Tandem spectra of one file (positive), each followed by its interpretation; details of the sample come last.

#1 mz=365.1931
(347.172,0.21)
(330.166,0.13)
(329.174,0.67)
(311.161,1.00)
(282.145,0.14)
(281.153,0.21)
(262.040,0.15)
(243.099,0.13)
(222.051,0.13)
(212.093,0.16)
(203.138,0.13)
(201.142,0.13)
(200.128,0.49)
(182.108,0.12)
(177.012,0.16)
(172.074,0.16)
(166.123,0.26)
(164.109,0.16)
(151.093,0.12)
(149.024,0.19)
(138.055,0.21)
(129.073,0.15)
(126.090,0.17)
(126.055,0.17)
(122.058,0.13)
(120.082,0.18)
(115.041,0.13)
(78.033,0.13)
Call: Best ion formula, uncertain: C15H29N2O8+. This scan alone may not settle the call. Confidence 0.79. Retention 1.1 min.
Peak assignments: m/z 115.041 C8H5N+•; m/z 120.082 C8H10N+; m/z 126.055 C6H8NO2+; m/z 138.055 C7H8NO2+; m/z 149.024 C8H5O3+; m/z 166.123 C10H16NO+; m/z 200.128 C10H18NO3+; m/z 311.161 C15H23N2O5+ (loss of 3 H2O); m/z 329.174 C15H25N2O6+ (loss of 2 H2O)

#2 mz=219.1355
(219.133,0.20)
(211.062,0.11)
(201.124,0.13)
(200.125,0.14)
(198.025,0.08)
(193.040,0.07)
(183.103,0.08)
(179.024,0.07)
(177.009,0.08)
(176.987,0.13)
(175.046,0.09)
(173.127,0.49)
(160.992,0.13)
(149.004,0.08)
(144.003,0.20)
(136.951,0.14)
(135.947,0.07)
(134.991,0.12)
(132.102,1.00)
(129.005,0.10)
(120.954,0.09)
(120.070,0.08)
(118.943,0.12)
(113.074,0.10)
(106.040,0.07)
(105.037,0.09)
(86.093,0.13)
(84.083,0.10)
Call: Ion C9H19N2O4+, likely [M+H]+ of C9H18N2O4; structure open. Retention 1.2 min.

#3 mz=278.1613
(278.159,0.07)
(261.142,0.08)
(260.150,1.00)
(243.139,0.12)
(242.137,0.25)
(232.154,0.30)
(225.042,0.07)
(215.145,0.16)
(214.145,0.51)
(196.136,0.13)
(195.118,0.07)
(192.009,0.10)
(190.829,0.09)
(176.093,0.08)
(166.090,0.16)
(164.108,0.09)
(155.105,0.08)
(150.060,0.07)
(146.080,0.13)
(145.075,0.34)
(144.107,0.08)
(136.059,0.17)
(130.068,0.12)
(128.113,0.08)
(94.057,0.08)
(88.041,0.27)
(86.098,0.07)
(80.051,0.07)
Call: Ion C12H24NO6+, likely [M+H]+ of C12H23NO6; structure open. Confidence 0.79. Retention 1.1 min.
Peak assignments: m/z 164.108 C10H14NO+; m/z 176.093 C7H14NO4+; m/z 214.145 C11H20NO3+ (loss of CH2O2 + H2O); m/z 232.154 C11H22NO4+ (loss of CH2O2); m/z 260.150 C12H22NO5+ (loss of H2O); m/z 278.159 C12H24NO6+ precursor
Chance of each structure for C12H23NO6 [M+H]+: O=C(O)CCCCCN1CC(O)C(O)C(O)C1CO (19%); CC(C)CC(NCC(=O)CC(O)C(O)CO)C(=O)O (in silico) (4%); O=COCCCCCN1CC(O)C(O)C(O)C1CO (4%); not listed (73%)

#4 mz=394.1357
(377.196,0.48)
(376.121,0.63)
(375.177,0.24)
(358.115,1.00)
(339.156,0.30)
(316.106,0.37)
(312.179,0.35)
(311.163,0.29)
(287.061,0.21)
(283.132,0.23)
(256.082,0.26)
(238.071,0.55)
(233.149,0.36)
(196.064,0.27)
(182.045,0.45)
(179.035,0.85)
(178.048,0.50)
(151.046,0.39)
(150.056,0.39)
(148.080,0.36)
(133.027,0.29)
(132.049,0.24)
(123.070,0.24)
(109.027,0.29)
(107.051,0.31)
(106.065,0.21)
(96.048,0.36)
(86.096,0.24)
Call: The ion is C15H24NO11+. This scan alone may not settle the call. Retention 1.2 min.

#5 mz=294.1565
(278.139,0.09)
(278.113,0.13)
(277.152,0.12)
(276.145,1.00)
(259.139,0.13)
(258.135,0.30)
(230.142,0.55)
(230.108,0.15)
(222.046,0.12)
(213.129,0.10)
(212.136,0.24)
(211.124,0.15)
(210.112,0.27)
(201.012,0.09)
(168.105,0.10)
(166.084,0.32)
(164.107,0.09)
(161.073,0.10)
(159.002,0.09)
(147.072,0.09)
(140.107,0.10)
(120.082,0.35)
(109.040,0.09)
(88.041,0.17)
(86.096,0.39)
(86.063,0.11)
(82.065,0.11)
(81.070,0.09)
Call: Ion C12H24NO7+, likely [M+H]+ of C12H23NO7; structure open. Confidence 0.78. Retention 1.1 min.
Peak assignments: m/z 81.070 C6H9+; m/z 82.065 C5H8N+; m/z 86.096 C5H12N+; m/z 88.041 C3H6NO2+; m/z 120.082 C8H10N+; m/z 258.135 C12H20NO5+ (loss of 2 H2O); m/z 276.145 C12H22NO6+ (loss of H2O)

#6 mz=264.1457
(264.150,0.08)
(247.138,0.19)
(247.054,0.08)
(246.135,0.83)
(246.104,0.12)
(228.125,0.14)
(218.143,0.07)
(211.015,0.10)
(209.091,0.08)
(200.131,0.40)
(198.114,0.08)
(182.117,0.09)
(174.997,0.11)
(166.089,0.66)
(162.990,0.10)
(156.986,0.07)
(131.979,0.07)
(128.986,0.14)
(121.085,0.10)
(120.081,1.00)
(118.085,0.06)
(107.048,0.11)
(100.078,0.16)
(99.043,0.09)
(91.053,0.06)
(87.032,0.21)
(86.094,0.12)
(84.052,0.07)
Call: The ion is C11H22NO6+. This scan alone may not settle the call. Retention 1.1 min.

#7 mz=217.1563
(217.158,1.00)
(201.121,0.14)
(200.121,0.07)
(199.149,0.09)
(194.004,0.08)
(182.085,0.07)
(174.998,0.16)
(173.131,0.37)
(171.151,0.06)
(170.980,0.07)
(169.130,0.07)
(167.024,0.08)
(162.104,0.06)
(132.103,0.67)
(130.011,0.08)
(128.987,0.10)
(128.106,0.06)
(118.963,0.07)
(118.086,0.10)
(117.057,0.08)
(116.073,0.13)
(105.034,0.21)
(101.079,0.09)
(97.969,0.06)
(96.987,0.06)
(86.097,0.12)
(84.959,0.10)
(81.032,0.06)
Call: Fragments with one fitting formula: 132.103 C6H14NO2+, 86.097 C5H12N+. Formula: undetermined. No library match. Retention 1.1 min.

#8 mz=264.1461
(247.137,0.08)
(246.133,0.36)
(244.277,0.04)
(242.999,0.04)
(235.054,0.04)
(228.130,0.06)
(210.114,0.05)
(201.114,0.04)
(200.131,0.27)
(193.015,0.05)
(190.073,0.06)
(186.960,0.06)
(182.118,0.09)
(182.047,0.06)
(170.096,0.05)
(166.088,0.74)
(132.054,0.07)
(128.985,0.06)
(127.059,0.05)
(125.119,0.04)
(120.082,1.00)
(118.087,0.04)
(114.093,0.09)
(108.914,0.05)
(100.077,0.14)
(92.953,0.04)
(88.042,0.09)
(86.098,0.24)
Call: The ion is C11H22NO6+. This scan alone may not settle the call. Confidence 0.93. Retention 1.2 min.
Peak assignments: m/z 86.098 C5H12N+; m/z 100.077 C5H10NO+; m/z 118.087 C5H12NO2+; m/z 120.082 C8H10N+; m/z 182.118 C10H16NO2+ (loss of CH6O4); m/z 190.073 C7H12NO5+ (loss of C4H10O); m/z 201.114 C10H17O4+ (loss of CH5NO2); m/z 210.114 C11H16NO3+ (loss of 3 H2O); m/z 246.133 C11H20NO5+ (loss of H2O)

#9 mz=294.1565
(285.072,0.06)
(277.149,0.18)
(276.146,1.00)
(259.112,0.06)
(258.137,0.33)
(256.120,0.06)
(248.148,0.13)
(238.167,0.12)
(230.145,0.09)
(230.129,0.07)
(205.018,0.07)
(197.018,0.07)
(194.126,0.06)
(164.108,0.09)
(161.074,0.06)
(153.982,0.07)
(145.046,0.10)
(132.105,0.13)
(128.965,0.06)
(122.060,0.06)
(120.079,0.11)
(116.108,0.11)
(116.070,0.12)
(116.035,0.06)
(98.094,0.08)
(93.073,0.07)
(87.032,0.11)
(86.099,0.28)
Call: Best ion formula, uncertain: C12H24NO7+. Retention 1.1 min.

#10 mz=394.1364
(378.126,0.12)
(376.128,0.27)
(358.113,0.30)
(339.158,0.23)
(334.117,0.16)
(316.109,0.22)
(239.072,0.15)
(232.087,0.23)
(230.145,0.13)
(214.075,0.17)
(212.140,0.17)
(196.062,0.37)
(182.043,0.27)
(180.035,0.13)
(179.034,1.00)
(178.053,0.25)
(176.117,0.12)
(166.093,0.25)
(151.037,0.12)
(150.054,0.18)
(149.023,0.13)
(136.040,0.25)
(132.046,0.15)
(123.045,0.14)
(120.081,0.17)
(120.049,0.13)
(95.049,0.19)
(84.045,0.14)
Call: The ion is C15H24NO11+. This scan alone may not settle the call. Retention 1.1 min.

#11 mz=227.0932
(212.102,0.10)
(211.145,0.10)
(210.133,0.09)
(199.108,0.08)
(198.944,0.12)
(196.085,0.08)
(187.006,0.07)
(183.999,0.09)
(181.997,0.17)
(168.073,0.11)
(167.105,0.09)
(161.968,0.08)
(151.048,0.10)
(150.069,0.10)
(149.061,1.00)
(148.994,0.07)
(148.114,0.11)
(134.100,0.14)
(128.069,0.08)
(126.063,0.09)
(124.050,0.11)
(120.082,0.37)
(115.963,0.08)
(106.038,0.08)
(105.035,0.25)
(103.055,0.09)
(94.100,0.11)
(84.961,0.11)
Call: Fragments with one fitting formula: 120.082 C8H10N+, 103.055 C8H7+. Formula: undetermined. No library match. Retention 1.1 min.

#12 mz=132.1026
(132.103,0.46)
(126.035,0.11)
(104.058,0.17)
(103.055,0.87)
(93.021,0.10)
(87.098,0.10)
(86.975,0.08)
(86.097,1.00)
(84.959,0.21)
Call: The ion is C6H14NO2+. This scan alone may not settle the call. Retention 1.1 min.

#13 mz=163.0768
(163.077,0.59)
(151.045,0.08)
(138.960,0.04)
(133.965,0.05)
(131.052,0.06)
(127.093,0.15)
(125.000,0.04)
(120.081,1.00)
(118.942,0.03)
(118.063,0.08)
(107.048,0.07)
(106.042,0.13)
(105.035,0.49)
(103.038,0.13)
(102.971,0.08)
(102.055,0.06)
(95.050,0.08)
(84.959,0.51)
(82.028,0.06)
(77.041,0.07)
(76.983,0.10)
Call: Fragments with one fitting formula: 95.050 C6H7O+. Formula: undetermined. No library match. Retention 1.1 min.

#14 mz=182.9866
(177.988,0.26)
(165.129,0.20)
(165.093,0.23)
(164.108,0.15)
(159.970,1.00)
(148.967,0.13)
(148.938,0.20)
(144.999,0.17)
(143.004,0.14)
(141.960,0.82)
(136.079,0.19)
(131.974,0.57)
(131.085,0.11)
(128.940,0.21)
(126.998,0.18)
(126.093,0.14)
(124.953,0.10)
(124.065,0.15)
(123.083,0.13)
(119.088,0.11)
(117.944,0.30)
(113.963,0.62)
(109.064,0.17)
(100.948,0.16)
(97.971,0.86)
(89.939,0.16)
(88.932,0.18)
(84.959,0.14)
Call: Likely inorganic or metal-containing ion. Confidence 0.65. Retention 1.1 min.

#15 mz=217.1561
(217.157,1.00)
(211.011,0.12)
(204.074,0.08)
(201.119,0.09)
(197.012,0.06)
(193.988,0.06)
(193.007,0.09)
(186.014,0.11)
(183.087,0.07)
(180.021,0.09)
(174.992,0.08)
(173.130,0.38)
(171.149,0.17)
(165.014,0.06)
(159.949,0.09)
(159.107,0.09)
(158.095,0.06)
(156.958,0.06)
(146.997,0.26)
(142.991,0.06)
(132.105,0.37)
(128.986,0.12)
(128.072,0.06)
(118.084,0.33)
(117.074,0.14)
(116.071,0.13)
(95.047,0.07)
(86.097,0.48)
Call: Best ion formula, uncertain: C10H21N2O3+. Much of the strong signal is not assigned to this ion. Retention 1.1 min.

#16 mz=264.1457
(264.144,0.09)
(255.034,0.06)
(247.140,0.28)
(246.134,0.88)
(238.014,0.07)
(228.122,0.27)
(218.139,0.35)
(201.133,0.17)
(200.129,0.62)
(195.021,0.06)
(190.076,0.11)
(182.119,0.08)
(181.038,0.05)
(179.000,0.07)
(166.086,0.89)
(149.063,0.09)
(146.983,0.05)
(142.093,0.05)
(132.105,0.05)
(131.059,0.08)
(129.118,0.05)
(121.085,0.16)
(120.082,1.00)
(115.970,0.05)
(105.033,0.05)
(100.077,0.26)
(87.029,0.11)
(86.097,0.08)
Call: Ion C11H22NO6+, likely [M+H]+ of C11H21NO6; structure open. Class: Carboxylic acids and derivatives. Confidence 0.83. Retention 1.1 min.
Peak assignments: m/z 86.097 C5H12N+; m/z 100.077 C5H10NO+; m/z 105.033 C7H5O+; m/z 120.082 C8H10N+; m/z 166.086 C9H12NO2+ (loss of C2H10O4); m/z 182.119 C10H16NO2+ (loss of CH6O4); m/z 200.129 C10H18NO3+ (loss of CH2O2 + H2O); m/z 218.139 C10H20NO4+ (loss of CH2O2); m/z 246.134 C11H20NO5+ (loss of H2O); m/z 264.144 C11H22NO6+ precursor

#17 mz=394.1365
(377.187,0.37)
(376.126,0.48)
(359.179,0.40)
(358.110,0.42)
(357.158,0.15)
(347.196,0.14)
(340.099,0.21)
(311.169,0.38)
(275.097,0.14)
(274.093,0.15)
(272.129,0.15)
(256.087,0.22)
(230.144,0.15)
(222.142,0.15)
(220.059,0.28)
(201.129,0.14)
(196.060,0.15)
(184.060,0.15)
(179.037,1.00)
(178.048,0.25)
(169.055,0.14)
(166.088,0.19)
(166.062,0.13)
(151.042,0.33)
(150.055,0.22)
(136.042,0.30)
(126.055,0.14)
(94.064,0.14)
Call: Best ion formula, uncertain: C15H24NO11+. Retention 1.1 min.

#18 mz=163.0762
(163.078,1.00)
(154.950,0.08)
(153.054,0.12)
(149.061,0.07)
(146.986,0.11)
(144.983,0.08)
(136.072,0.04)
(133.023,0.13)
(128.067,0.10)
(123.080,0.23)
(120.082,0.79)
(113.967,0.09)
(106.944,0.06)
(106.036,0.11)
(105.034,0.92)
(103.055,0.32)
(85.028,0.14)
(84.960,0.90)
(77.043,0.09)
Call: Losses from the precursor: C2H4O2 to 103.055, C6H6 to 85.028. Fragments with one fitting formula: 103.055 C8H7+, 85.028 C4H5O2+. Formula: undetermined. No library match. Retention 1.0 min.

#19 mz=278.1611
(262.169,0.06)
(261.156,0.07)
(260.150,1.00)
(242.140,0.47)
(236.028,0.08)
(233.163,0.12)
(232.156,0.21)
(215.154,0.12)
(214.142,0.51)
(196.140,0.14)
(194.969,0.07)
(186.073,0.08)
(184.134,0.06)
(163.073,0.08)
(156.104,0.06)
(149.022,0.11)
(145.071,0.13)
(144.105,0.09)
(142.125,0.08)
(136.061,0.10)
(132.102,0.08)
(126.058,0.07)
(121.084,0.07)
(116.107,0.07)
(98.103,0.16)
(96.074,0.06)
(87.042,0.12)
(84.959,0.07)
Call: Ion C12H24NO6+, likely [M+H]+ of C12H23NO6; structure open. Confidence 0.72. Retention 1.1 min.
Peak assignments: m/z 116.107 C6H14NO+; m/z 132.102 C6H14NO2+; m/z 136.061 C4H10NO4+; m/z 156.104 C8H14NO2+; m/z 184.134 C10H18NO2+ (loss of C2H6O4); m/z 232.156 C11H22NO4+ (loss of CH2O2); m/z 242.140 C12H20NO4+ (loss of 2 H2O); m/z 260.150 C12H22NO5+ (loss of H2O)

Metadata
Species: Homo sapiens
Acquired on: maXis
Preparation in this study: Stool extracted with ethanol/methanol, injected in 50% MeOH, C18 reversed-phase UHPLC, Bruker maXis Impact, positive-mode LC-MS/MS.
Material: stool
Extract: ethanol extraction
Recent antibiotic use: <1 month
Title: CMI - UVA Fecal Metabolomics 10.11.2018
MassIVE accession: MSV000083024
